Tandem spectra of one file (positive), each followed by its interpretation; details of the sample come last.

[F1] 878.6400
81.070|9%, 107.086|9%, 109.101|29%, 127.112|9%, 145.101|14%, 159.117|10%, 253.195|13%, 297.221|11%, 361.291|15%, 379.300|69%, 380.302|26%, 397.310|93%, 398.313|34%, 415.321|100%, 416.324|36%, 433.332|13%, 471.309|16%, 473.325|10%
Low-mass fragments fit 159.117 C12H15+, 145.101 C11H13+, 127.112 C8H15O+, 109.101 C8H13+, 107.086 C8H11+, 81.070 C6H9+. RT 3.9 min.

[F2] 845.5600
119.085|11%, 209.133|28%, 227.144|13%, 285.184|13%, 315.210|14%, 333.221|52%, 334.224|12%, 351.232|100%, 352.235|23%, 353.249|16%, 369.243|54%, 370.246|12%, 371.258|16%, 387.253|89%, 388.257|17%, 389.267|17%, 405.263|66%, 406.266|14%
Low-mass fragments fit 119.085 C9H11+. RT 3.4 min.

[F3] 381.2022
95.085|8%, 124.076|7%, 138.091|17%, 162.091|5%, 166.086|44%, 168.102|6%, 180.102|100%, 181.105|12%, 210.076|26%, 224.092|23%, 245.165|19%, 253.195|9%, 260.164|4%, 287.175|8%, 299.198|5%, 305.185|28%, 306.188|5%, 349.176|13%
Precursor loses CH4O to 349.176. Low-mass fragments fit 95.085 C7H11+. Tentative formulas, best first: C19H29N2O6+ (88% of fragment height). RT 3.2 min.

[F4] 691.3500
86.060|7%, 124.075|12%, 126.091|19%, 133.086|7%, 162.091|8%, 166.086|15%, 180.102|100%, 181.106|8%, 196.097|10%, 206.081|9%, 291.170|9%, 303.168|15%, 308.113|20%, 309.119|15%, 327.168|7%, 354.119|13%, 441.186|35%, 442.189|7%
Tentative composition C41H47N4O6+. (p = 0.63). RT 3.4 min.
Peaks: m/z 86.060 C4H8NO+; m/z 124.075 C7H10NO+; m/z 126.091 C7H12NO+; m/z 162.091 C10H12NO+; m/z 166.086 C9H12NO2+; m/z 180.102 C10H14NO2+; m/z 196.097 C10H14NO3+; m/z 206.081 C11H12NO3+; m/z 291.170 C16H23N2O3+; m/z 308.113 C15H18NO6+; m/z 309.119 C13H17N4O5+; m/z 354.119 C19H18N2O5+•; m/z 441.186 C32H25O2+

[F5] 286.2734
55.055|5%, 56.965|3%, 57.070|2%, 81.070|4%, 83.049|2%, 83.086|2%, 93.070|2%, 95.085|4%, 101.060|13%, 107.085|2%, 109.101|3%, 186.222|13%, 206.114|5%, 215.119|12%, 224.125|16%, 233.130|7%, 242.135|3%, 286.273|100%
Ion C17H36NO2+, likely [M]+ of C17H36NO2; structure open. Likely class: Fatty Acyls. (p = 0.76). RT 4.0 min.
Ranked candidates for C17H36NO2 [M]+: CCCCCCCCCC[N+](C)(C)CCCCC(=O)O (in silico): 0.19; not listed: 0.81
Peaks: m/z 55.055 C4H7+; m/z 57.070 C4H9+; m/z 81.070 C6H9+; m/z 83.049 C5H7O+; m/z 83.086 C6H11+; m/z 93.070 C7H9+; m/z 95.085 C7H11+; m/z 101.060 C5H9O2+; m/z 107.085 C8H11+; m/z 109.101 C8H13+; m/z 186.222 C12H28N+; m/z 286.273 C17H36NO2+ (precursor)

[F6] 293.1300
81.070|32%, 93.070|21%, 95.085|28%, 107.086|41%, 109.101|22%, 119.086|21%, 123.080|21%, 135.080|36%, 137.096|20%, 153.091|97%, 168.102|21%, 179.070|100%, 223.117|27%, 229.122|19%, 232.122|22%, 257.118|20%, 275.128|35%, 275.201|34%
Low-mass fragments fit 119.086 C9H11+, 109.101 C8H13+, 107.086 C8H11+, 95.085 C7H11+, 93.070 C7H9+, 81.070 C6H9+. RT 3.1 min.

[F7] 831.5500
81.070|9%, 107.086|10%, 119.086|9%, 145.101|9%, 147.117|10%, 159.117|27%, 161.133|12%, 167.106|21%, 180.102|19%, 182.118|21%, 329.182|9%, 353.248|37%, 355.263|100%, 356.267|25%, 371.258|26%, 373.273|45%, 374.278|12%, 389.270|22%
Low-mass fragments fit 161.133 C12H17+, 159.117 C12H15+, 147.117 C11H15+, 145.101 C11H13+, 119.086 C9H11+, 107.086 C8H11+, 81.070 C6H9+. RT 3.5 min.

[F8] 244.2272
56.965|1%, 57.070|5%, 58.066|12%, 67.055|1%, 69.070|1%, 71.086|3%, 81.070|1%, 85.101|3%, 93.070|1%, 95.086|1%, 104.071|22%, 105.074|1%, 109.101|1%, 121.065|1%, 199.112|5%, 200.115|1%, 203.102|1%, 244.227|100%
Ion C14H30NO2+, likely [M+H]+ of C14H29NO2; structure open. Likely class: Carboxylic acids and derivatives. (p = 0.78). RT 3.8 min.
Ranked candidates for C14H29NO2 [M+H]+: carboxymethyl-decyl-dimethylazanium, CCCCCCCCCC[N+](C)(C)CC(=O)[O-]: 0.17; CCCCCCCCC(C)NC(CC)C(=O)O (in silico): 0.03; not listed: 0.80
Peaks: m/z 57.070 C4H9+; m/z 58.066 C3H8N+; m/z 71.086 C5H11+; m/z 81.070 C6H9+; m/z 85.101 C6H13+; m/z 93.070 C7H9+; m/z 95.086 C7H11+; m/z 104.071 C4H10NO2+; m/z 244.227 C14H30NO2+ (precursor)

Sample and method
Organism or sample type: Rattus norvegicus
MS platform: Q Exactive
Material: feces
Data set: ONR RatStudy
Keywords: Sleep Deprivation
MassIVE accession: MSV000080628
